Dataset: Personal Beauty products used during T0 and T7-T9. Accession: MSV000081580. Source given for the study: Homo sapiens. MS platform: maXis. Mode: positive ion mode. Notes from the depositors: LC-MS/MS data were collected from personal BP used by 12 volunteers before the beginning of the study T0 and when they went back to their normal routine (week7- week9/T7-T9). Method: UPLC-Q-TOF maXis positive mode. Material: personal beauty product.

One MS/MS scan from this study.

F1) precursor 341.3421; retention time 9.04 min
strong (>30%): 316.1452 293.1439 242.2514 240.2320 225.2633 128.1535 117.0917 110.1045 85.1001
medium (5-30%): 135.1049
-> Tentative composition C22H45O2+.
